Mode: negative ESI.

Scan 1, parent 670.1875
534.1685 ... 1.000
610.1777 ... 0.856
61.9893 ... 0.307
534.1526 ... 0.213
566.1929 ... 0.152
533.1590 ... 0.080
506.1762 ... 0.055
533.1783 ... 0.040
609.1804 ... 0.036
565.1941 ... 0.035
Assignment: Tentative formulas, best first: C36H32NO12- (95% of fragment height). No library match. Observed at 2.6 min. CE 30.

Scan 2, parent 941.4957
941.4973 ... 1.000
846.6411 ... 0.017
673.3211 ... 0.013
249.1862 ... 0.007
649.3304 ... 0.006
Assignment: Ion formula probably C49H79ClO13P-. This ion alone may not settle the call. Observed at 2.5 min. CE 30.

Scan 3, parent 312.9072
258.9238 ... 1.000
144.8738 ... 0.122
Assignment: Reads as inorganic or metal-containing ion. This scan alone may not settle the call. Estimated probability 0.78. Observed at 2.6 min. CE 30.

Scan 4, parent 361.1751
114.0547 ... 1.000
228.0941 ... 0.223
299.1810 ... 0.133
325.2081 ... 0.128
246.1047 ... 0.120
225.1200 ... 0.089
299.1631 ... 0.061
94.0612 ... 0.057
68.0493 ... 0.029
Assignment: Ion formula probably C19H25N2O5-. This scan alone may not settle the call. Estimated probability 0.72. Observed at 2.6 min. CE 30.
Fragment ions: 114.0547 C5H8NO2-

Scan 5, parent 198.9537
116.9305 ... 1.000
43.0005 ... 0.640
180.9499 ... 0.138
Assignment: Reads as inorganic or metal-containing ion. This scan alone may not settle the call. Estimated probability 0.78. Observed at 2.7 min. CE 30.

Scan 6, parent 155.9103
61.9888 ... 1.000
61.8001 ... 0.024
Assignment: Reads as inorganic or metal-containing ion. This scan alone may not settle the call. Estimated probability 0.78. Observed at 2.6 min. CE 30.

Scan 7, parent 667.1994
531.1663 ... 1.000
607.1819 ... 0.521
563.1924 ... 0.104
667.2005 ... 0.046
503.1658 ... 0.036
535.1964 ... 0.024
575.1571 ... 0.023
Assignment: Ion formula probably C34H35O14-. Estimated probability 0.57. Observed at 2.6 min. CE 30.
Fragment ions: 667.2005 C34H35O14- (precursor); 607.1819 C32H31O12- loss of C2H4O2; 563.1924 C31H31O10- loss of C3H4O4

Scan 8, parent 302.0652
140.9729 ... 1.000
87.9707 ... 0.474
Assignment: Likely formula C10H13N5O4 ([M+Cl]-, ion C10H13ClN5O4-). This ion alone may not settle the call. Estimated probability 0.70. Observed at 2.7 min. CE 30.

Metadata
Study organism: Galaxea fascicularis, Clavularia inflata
Mass spectrometer: ABI Sciex 6600 TripleTOF
Preparation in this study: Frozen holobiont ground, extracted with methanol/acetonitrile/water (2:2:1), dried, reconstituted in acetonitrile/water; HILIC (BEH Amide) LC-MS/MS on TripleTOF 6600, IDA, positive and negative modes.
Run details: material: whole coral holobiont; treatment: control (27 °C); time: 72 h; method: HILIC, negative mode; chromatography: HILIC; ACQUITY UPLC BEH Amide (100 x 2.1mm,1.7um)
Study: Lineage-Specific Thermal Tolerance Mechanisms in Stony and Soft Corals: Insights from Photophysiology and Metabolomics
